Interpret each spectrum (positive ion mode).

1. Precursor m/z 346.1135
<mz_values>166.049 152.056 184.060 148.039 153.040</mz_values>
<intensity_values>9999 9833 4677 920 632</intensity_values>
<label>"C8H8NO3+" "" "C8H10NO4+" "C8H6NO2+" ""</label>
Annotation: Tentative composition C14H20NO9+. Elutes at 2.7 min.

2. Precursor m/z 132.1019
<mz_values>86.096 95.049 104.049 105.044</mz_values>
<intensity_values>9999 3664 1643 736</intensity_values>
<label>"C5H12N+ (CH2O2 lost)" "" "" ""</label>
Annotation: Likely formula C6H13NO2 ([M+H]+, ion C6H14NO2+). Likely class: Carboxylic acids and derivatives. Elutes at 2.8 min.
Possible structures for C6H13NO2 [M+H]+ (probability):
  Isoleucine, CCC(C)C(N)C(=O)O 0.11
  not listed 0.89

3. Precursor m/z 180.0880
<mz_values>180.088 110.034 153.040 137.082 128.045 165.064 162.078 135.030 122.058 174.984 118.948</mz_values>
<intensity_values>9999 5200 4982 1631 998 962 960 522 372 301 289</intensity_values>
<label>"precursor" "C4H4N3O+ (C3H6N2 lost)" "" "C6H9N4+ (HNCO lost)" "" "C6H7N5O+•" "C7H8N5+ (H2O lost)" "C5H3N4O+ (C2H7N lost)" "" "" ""</label>
Annotation: [M+H]+ of C7H9N5O; best candidate, uncertain: CN(C)c1nc2nc[nH]c2c(=O)[nH]1. Likely class: Imidazopyrimidines. Elutes at 2.8 min.
Possible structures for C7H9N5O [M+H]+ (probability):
  CN(C)c1nc2nc[nH]c2c(=O)[nH]1 0.62
  not listed 0.38

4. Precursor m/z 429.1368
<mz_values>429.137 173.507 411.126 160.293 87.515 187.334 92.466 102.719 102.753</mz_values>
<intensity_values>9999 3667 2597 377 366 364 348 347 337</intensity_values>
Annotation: Tentative composition C17H26NaO11+. A better scan would help confirm this. Elutes at 2.9 min.

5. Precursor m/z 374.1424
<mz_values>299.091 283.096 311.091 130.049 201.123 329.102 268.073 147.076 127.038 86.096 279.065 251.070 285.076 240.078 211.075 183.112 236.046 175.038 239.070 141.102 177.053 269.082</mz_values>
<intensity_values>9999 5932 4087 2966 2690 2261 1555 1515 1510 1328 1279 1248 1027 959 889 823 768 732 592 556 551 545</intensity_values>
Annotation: Tentative composition C14H25NNaO9+. A better scan would help confirm this. Some main peaks are unassigned, so the spectrum may be mixed. Elutes at 2.9 min.

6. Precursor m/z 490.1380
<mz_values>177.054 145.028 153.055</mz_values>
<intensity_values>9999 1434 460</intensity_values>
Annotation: Candidate ion formulas, none certain: C20H28NO11S+ (score 0.34, explains 74%). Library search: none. Elutes at 2.9 min.

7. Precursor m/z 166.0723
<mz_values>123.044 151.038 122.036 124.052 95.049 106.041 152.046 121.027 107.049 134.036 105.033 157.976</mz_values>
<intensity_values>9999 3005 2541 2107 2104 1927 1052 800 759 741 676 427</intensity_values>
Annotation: By mass alone: 123.044 C7H7O2+, 107.049 C7H7O+, 95.049 C6H7O+. No confident formula. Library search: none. Elutes at 2.9 min.

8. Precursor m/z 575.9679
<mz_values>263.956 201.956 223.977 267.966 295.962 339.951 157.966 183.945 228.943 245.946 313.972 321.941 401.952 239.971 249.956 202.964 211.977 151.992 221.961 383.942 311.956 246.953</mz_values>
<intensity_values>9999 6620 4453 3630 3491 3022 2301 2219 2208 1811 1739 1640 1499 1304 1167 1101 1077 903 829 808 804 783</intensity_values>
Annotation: Reads as inorganic or metal-containing ion. Elutes at 2.9 min.

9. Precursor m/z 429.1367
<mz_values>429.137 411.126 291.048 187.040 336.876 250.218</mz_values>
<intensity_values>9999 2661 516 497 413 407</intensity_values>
<label>"precursor" "C17H24NaO10+ (H2O lost)" "C14H11O7+" "" "" ""</label>
Annotation: Tentative composition C17H26NaO11+. Elutes at 2.9 min.

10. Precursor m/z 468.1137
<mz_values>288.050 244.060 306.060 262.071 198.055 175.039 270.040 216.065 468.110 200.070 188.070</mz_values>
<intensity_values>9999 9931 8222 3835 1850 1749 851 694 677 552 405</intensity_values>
<label>"C14H10NO6+" "C13H10NO4+" "C14H12NO7+" "C13H12NO5+" "C12H8NO2+" "C10H7O3+" "" "C12H10NO3+" "precursor" "C12H10NO2+" "C11H10NO2+"</label>
Annotation: Tentative composition C20H22NO12+. Elutes at 2.9 min.

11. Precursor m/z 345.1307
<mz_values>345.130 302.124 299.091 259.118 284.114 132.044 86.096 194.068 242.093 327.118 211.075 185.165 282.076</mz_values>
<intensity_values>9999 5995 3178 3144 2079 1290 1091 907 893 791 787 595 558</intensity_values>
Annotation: Likely calcium adduct ion: CaC11H26N2O6Na+. Elutes at 3.0 min.

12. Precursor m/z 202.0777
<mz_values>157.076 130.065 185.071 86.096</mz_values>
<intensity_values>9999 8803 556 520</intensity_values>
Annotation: No confident formula. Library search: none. Elutes at 3.0 min.

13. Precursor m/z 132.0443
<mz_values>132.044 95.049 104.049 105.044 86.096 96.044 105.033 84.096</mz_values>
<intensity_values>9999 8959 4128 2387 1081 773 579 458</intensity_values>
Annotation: Likely formula C8H5NO ([M+H]+, ion C8H6NO+). Elutes at 3.0 min.

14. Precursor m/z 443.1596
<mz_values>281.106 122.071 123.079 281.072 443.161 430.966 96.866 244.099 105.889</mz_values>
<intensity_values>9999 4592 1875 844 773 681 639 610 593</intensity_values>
<label>"C12H17N4O2S+" "C6H8N3+" "C6H9N3+•" "" "precursor" "" "" "C11H18NO3S+" ""</label>
Annotation: Tentative composition C18H27N4O7S+. Elutes at 3.0 min.
Possible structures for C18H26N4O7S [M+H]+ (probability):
  Cc1ncc(Cn2c(C)c(CCOC3OC(CO)C(O)C(O)C3O)sc2=O)c(N)n1 (in silico) 0.17
  not listed 0.83

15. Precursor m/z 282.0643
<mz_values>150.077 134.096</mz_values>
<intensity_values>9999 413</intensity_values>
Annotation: Ion formula C9H16NO7S+; adduct and structure open. This ion alone may not settle the call. Elutes at 3.2 min.

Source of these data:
Organism or sample type: Sorghum bicolor
Instrument: Orbitrap Fusion
Method: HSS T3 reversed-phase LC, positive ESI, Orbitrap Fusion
Material: root
Strain: accession PI29
Study: Sorghum Root Metabolomics
